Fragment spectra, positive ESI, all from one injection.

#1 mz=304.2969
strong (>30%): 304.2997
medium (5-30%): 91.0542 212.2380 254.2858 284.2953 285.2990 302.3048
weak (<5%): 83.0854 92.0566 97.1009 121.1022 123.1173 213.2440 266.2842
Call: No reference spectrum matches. No confident formula. Low-mass fragments fit 97.1009 C7H13+, 91.0542 C7H7+, 83.0854 C6H11+. RT 6.2 min.

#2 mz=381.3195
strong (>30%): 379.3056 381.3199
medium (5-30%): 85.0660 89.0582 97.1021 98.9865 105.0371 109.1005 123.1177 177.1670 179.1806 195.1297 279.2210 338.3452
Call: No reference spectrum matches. No confident formula. Low-mass fragments fit 123.1177 C9H15+. RT 8.4 min.

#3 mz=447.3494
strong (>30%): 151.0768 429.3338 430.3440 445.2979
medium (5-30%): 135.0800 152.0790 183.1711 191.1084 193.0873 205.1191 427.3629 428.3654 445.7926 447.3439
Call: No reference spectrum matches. No confident formula. RT 7.5 min.

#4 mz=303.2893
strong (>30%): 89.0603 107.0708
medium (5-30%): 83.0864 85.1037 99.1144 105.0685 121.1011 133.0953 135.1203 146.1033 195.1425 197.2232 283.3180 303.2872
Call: C18H39O3+; most likely C18H38O3 as [M+H]+. No structure assigned. A better scan would help confirm this. RT 7.4 min.
Structure candidates for C18H38O3 [M+H]+, most likely first: 2-(2-tetradecoxyethoxy)ethanol, CCCCCCCCCCCCCCOCCOCCO, p=0.41; something else, p=0.59

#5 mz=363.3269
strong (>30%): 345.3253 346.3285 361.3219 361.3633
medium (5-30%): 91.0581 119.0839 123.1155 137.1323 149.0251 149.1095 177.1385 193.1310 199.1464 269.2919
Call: Ion formula probably C24H43O2+. This ion alone may not settle the call. RT 7.9 min.

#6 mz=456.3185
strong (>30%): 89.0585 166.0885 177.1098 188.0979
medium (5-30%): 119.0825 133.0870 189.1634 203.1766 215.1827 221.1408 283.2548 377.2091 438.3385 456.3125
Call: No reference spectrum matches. No confident formula. RT 7.5 min.

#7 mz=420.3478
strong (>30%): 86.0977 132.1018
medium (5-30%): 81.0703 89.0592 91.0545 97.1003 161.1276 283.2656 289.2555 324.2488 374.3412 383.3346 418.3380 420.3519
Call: A weak lead: FA 20:3 amide of leucine, C26H45NO3, [M+H]+. RT 7.5 min.

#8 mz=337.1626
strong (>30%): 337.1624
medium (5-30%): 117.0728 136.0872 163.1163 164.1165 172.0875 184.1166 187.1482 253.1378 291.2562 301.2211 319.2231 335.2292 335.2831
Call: Ion formula probably C16H26NaO6+. The call may need more than this one scan. RT 5.2 min.

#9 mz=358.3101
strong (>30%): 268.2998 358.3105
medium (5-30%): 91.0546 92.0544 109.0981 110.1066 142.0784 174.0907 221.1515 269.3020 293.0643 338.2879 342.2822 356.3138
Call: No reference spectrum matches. No confident formula. Low-mass fragments fit 91.0546 C7H7+. RT 9.1 min.

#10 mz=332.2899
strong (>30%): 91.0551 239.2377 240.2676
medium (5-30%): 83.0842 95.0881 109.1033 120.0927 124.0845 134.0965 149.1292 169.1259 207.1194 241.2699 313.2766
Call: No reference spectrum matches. No confident formula. Low-mass fragments fit 149.1292 C6H17N2O2+. RT 7.2 min.

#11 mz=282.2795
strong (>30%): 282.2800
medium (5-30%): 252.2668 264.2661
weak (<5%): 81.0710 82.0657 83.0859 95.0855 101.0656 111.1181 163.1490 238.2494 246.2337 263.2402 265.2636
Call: Fragments: 95.0855 C7H11+, 83.0859 C6H11+, 81.0710 C6H9+. Composition C18H36NO+; not identified further. RT 6.2 min.

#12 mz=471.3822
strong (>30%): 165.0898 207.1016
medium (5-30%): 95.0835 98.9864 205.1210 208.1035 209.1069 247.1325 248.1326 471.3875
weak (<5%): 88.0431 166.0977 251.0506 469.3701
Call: C31H51O3+; most likely C31H50O3 as [M+H]+. No structure assigned. A better scan would help confirm this. RT 9.0 min.
Structure candidates for C31H50O3 [M+H]+, most likely first: C=C(C)CCCC(C)CCCC(C)CCCC1(C)CCc2c(C)c(OC(C)=O)c(C)c(C)c2O1, p=0.23; CC(=O)Oc1c(C)c(C)c2c(c1C)CCC(C)(CCCC(C)CCCC(C)CCC=C(C)C)O2, p=0.10; CCCCCCCCCCCCCC=CCC1(C)CCc2c(C)c(OC(C)=O)c(C)c(C)c2O1, p=0.04; CC(=O)Oc1c(C)c(C)c2c(c1C)C=CC(C)(CCCC(C)CCCC(C)CCCC(C)C)O2 (in silico), p=0.03; something else, p=0.60

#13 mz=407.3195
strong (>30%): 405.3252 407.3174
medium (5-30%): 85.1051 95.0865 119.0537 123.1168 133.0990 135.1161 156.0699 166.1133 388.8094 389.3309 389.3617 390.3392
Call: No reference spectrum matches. No confident formula. Low-mass fragments fit 123.1168 C9H15+. RT 8.3 min.

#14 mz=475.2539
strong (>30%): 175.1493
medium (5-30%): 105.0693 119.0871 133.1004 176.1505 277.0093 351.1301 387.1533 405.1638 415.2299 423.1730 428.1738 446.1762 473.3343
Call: Ion formula probably C23H39O10+. This ion alone may not settle the call. RT 5.6 min.

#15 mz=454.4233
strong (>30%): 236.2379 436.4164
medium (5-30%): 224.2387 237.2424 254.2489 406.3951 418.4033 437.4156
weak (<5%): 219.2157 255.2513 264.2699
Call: Fragments: 436.4164 C28H54NO2+, 264.2699 C18H34N+, 254.2489 C16H32NO+, 236.2379 C16H30N+. A weak lead: Cer 28:1;O2, C28H55NO3, [M+H]+. RT 8.3 min.

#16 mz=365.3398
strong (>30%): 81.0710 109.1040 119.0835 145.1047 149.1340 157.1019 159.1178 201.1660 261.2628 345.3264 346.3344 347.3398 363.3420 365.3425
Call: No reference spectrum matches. No confident formula. Low-mass fragments fit 159.1178 C12H15+, 157.1019 C12H13+. RT 8.0 min.

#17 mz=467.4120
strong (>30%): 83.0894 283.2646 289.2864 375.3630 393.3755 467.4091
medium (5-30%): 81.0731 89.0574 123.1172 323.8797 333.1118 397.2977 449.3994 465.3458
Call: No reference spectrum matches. No confident formula. Low-mass fragments fit 123.1172 C9H15+. RT 8.1 min.

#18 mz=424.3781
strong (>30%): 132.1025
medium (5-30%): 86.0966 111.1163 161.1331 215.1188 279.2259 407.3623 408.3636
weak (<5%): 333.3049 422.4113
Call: Peaks explained: 161.1331 C12H17+, 132.1025 C6H14NO2+, 111.1163 C8H15+, 86.0966 C5H12N+. C26H50NO3+; most likely C26H49NO3 as [M+H]+. No structure assigned. Class: Carboxylic acids and derivatives. RT 8.1 min.

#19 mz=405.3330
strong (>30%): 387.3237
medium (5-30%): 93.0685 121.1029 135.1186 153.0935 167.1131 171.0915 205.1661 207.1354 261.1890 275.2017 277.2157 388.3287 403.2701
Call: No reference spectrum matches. Candidate ion formulas, none certain: C21H45N2O5+ (score 0.50, explains 27%). Mass differences fit H2O to 387.3237. Low-mass fragments fit 171.0915 C11H11N2+. RT 8.0 min.

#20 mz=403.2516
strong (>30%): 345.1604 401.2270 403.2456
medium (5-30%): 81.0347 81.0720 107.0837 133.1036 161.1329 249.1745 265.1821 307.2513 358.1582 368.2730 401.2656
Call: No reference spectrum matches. No confident formula. Low-mass fragments fit 161.1329 C12H17+. RT 5.0 min.

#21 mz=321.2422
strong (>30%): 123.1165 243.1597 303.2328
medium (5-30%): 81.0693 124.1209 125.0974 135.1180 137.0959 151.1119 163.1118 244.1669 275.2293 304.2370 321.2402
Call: Fragments: 303.2328 C20H31O2+, 163.1118 C11H15O+, 151.1119 C10H15O+, 137.0959 C9H13O+, 135.1180 C10H15+, 123.1165 C9H15+. C20H33O3+; most likely C20H32O3 as [M+H]+. No structure assigned. RT 5.2 min.

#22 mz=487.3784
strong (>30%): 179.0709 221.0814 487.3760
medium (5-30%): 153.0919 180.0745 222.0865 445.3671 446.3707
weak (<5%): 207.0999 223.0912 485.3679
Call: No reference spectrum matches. Candidate ion formulas, none certain: C31H51O4+ (score 0.71, explains 45%). Assuming C31H51O4+: assigned ions: 445.3671 C29H49O3+, 221.0814 C12H13O4+, 179.0709 C10H11O3+. Mass differences fit C2H2O to 445.3671. RT 9.5 min.

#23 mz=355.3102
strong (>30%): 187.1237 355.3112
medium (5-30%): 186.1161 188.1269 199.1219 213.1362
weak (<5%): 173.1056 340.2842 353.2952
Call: Ion formula probably C24H39N2+. A better scan would help confirm this. RT 9.2 min.

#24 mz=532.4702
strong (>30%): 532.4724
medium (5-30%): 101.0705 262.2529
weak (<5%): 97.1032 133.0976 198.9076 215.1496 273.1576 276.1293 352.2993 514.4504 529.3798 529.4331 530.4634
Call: Ion formula probably C32H63NNaO3+. A better scan would help confirm this. RT 9.4 min.

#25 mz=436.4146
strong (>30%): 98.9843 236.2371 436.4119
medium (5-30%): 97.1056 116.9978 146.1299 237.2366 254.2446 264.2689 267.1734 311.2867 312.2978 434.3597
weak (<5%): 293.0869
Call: Ion formula probably C28H54NO2+. A better scan would help confirm this. Some main peaks are unassigned, so the spectrum may be mixed. RT 8.3 min.

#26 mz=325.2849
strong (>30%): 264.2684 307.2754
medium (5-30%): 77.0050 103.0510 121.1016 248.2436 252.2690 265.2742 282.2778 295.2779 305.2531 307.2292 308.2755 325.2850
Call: Fragment formulas: 307.2754 C19H35N2O+, 264.2684 C18H34N+, 252.2690 C17H34N+, 103.0510 C3H7N2O2+. C19H37N2O2+; most likely C19H36N2O2 as [M+H]+. No structure assigned. RT 6.2 min.

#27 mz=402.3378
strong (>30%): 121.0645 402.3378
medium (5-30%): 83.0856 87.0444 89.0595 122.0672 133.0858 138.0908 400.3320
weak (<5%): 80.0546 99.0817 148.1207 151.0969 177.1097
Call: Fragments: 138.0908 C8H12NO+, 121.0645 C8H9O+, 87.0444 C4H7O2+, 83.0856 C6H11+. C26H44NO2+; most likely C26H43NO2 as [M+H]+. No structure assigned. Class: Phenols. RT 7.5 min.

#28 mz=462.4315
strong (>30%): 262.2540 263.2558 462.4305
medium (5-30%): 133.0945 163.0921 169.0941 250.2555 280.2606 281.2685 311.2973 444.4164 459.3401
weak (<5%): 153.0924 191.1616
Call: Ion formula probably C30H56NO2+. RT 8.4 min.

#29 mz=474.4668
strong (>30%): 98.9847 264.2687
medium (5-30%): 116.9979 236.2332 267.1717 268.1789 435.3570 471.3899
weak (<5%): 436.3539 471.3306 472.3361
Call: Ion formula probably C32H60NO+. This ion alone may not settle the call. Some main peaks are unassigned, so the spectrum may be mixed. RT 9.3 min.

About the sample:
Organism: Homo sapiens
Acquired on: maXis
Study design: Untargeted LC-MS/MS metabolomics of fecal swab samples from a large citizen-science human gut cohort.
Clinical group: unhealthy (not otherwise specified)
Extract: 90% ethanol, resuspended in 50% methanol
Material: feces
Data set: AmericanGut3K dataset
Keywords: Fecal
